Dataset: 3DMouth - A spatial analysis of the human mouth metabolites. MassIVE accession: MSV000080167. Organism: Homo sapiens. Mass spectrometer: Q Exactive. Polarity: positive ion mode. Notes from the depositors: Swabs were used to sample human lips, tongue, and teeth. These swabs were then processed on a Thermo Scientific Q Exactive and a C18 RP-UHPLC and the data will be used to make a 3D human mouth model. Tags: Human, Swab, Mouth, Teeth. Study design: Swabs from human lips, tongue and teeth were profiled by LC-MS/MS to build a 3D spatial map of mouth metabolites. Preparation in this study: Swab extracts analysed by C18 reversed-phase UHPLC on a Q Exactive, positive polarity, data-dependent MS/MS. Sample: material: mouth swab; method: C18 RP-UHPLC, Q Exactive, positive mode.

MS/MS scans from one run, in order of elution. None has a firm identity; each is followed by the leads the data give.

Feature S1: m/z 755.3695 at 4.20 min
LOW ABUNDANCE: 127.075 129.055 174.084 199.096 218.110 477.233 650.309
LESS ABUNDANT: 83.050 [C5H7O+] 111.044 [C6H7O2+] 156.073 261.133 [C12H21O6+] 389.180 [C18H29O9+] 434.210 649.306 [C30H49O15+ (loss of C4H10O3)]
ABUNDANT: 155.070 173.081 217.107 [C10H17O5+] 433.206 [C20H33O10+]
Call: Ion C34H59O18+, likely [M+H]+ of C34H58O18; structure open. Confidence 0.72.

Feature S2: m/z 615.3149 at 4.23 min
LESS ABUNDANT: 89.060 [C4H9O2+] 107.071 [C4H11O3+] 114.092 [C6H12NO+] 171.047 218.114 237.087 [C11H13N2O4+] 255.138 [C17H19O2+] 261.133 [C12H21O6+] 365.170 [C18H25N2O6+]
ABUNDANT: 83.086 [C6H11+] 103.076 [C5H11O2+] 111.044 [C6H7O2+] 149.071 [C8H9N2O+] 155.070 173.081 193.097 [C10H13N2O2+] 217.107 [C10H17O5+] 219.076 [C11H11N2O3+]
Call: Ion formula probably C29H47N2O12+. Confidence 0.54.

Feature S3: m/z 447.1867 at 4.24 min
LESS ABUNDANT: 83.050 [C5H7O+] 89.060 [C4H9O2+] 103.039 [C4H7O3+] 114.092 123.092 129.055 [C6H9O3+] 133.086 [C6H13O3+] 147.102 [C7H15O3+] 149.073 156.076 217.107 [C10H17O5+] 231.086 [C10H15O6+] 275.112 [C12H19O7+ (loss of C8H12O4)] 403.159 [C18H27O10+ (loss of C2H4O)]
ABUNDANT: 103.076 [C5H11O2+] 111.044 [C6H7O2+] 155.070 173.081
Call: Ion C20H31O11+, likely [M+H]+ of C20H30O11; structure open. Confidence 0.79.
